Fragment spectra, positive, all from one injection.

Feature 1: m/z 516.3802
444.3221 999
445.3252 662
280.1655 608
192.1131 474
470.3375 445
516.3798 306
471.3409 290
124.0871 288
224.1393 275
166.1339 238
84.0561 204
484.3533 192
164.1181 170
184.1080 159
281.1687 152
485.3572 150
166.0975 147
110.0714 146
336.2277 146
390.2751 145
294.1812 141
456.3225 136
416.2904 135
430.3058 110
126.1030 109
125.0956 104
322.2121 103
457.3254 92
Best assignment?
By mass alone: 166.1339 C9H16N3+, 166.0975 C8H12N3O+, 164.1181 C9H14N3+, 126.1030 C6H12N3+, 124.0871 C6H10N3+, 110.0714 C5H8N3+. It comes off at 6.1 min.

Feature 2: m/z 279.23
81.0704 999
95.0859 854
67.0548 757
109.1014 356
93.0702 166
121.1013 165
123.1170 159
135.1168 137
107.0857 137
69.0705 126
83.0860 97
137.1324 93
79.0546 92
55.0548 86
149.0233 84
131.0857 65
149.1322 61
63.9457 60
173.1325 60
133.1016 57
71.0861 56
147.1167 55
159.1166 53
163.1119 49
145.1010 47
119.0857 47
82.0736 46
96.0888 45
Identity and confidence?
By mass alone: 149.1322 C11H17+, 137.1324 C10H17+, 83.0860 C6H11+, 79.0546 C6H7+, 71.0861 C5H11+, 69.0705 C5H9+, 67.0548 C5H7+, 55.0548 C4H7+. It comes off at 6.0 min.

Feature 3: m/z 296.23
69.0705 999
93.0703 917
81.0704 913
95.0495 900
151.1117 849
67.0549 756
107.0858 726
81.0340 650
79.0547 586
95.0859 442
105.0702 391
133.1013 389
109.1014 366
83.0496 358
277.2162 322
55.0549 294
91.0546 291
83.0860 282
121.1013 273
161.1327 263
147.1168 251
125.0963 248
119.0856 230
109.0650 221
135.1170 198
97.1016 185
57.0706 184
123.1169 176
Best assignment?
A weak lead: FA 18:3;O, C18H30O3, [M+H]+. What was isolated is the M+1 isotope of that ion. Confidence 0.52. It comes off at 6.1 min.

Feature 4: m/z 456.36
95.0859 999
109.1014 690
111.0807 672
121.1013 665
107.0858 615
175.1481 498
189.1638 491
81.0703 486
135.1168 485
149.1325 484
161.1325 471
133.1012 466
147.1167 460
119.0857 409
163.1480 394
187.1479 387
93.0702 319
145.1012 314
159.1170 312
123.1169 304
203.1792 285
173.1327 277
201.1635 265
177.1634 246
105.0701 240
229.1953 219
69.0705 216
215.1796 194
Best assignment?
By mass alone: 161.1325 C12H17+, 149.1325 C11H17+, 133.1012 C10H13+, 111.0807 C7H11O+, 109.1014 C8H13+, 107.0858 C8H11+, 95.0859 C7H11+, 81.0703 C6H9+. It comes off at 6.0 min.

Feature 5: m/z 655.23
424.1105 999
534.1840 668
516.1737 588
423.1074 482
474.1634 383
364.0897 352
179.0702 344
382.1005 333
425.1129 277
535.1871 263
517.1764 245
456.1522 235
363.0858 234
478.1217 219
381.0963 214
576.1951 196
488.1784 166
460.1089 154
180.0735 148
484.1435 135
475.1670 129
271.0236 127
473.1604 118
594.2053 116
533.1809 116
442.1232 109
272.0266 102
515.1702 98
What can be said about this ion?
No confident match or formula. It comes off at 6.0 min.

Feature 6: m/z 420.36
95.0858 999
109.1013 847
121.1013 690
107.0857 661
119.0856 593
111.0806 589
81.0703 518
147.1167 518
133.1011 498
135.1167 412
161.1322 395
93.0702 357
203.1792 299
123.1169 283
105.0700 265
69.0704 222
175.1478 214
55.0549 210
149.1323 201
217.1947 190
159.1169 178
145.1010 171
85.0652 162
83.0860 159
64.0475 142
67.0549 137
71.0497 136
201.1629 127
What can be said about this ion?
By mass alone: 147.1167 C11H15+, 133.1011 C10H13+, 119.0856 C9H11+, 111.0806 C7H11O+, 109.1013 C8H13+, 107.0857 C8H11+, 95.0858 C7H11+, 81.0703 C6H9+. It comes off at 6.1 min.

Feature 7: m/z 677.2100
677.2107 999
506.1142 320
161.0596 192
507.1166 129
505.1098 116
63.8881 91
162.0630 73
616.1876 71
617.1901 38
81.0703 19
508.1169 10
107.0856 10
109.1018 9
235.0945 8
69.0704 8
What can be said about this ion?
By mass alone: 81.0703 C6H9+. It comes off at 6.0 min.

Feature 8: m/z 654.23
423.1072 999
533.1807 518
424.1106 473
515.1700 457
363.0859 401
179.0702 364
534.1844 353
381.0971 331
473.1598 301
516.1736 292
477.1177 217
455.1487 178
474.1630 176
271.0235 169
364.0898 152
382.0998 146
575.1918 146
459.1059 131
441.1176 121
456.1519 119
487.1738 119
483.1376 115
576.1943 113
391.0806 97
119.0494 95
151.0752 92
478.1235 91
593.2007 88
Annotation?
Unknown. It comes off at 6.0 min.

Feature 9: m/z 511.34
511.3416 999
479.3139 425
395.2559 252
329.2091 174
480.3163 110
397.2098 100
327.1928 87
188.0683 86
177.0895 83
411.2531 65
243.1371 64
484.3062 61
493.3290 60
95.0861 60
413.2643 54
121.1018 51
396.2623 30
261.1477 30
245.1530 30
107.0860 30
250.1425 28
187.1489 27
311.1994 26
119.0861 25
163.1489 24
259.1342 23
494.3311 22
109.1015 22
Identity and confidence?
By mass alone: 163.1489 C12H19+, 119.0861 C9H11+, 109.1015 C8H13+, 107.0860 C8H11+, 95.0861 C7H11+. It comes off at 6.1 min.

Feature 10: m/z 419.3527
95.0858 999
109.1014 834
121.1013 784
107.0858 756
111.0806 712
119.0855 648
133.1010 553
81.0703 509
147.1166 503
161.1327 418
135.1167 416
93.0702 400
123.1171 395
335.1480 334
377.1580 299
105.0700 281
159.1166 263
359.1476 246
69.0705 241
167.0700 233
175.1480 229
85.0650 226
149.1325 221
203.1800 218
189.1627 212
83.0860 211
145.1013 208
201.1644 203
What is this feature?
By mass alone: 147.1166 C11H15+, 133.1010 C10H13+, 119.0855 C9H11+, 111.0806 C7H11O+, 109.1014 C8H13+, 107.0858 C8H11+, 95.0858 C7H11+, 81.0703 C6H9+. It comes off at 6.1 min.

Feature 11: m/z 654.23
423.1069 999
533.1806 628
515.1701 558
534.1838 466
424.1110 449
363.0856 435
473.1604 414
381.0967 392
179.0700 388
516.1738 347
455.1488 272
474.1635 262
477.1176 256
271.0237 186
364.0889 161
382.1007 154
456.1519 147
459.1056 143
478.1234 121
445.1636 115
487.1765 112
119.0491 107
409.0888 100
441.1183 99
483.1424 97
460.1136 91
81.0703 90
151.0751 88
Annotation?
By mass alone: 81.0703 C6H9+. It comes off at 6.1 min.

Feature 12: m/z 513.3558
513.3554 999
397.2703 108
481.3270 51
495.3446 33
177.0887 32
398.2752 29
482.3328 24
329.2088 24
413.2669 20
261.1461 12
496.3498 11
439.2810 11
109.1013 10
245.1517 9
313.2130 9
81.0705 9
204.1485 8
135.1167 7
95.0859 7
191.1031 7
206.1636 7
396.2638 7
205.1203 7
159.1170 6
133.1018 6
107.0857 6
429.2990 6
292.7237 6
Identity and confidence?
By mass alone: 159.1170 C12H15+, 133.1018 C10H13+, 109.1013 C8H13+, 107.0857 C8H11+, 95.0859 C7H11+, 81.0705 C6H9+. It comes off at 6.1 min.

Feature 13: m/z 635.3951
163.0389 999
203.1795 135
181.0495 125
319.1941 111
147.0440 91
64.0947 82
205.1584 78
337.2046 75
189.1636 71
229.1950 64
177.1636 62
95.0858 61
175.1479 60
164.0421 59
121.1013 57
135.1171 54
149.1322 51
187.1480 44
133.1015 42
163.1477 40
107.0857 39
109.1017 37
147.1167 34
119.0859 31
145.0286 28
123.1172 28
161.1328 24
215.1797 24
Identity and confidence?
By mass alone: 149.1322 C11H17+, 95.0858 C7H11+. It comes off at 6.1 min.

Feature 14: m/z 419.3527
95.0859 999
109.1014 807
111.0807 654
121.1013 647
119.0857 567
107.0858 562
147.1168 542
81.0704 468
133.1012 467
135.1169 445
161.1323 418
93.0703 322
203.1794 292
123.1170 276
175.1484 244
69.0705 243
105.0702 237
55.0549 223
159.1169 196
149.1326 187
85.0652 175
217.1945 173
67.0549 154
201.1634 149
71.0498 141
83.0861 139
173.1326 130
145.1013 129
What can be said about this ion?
By mass alone: 147.1168 C11H15+, 133.1012 C10H13+, 119.0857 C9H11+, 111.0807 C7H11O+, 109.1014 C8H13+, 107.0858 C8H11+, 95.0859 C7H11+, 81.0704 C6H9+. It comes off at 6.1 min.

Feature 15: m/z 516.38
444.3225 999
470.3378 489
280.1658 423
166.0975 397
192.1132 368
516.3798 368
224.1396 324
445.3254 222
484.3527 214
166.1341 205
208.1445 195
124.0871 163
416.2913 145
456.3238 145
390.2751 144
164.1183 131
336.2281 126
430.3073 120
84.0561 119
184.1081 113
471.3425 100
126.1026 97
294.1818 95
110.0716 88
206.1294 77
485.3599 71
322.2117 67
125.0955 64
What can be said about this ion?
By mass alone: 166.1341 C9H16N3+, 166.0975 C8H12N3O+, 164.1183 C9H14N3+, 126.1026 C6H12N3+, 124.0871 C6H10N3+, 110.0716 C5H8N3+. It comes off at 6.1 min.

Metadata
Organism or sample type: Euphorbiaceae
Acquired on: Q-Exactive Plus
Preparation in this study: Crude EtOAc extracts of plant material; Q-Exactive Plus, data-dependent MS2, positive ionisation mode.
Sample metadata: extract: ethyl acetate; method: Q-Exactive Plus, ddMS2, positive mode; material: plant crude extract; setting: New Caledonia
Title: New Caledonian Euphorbiaceae part1
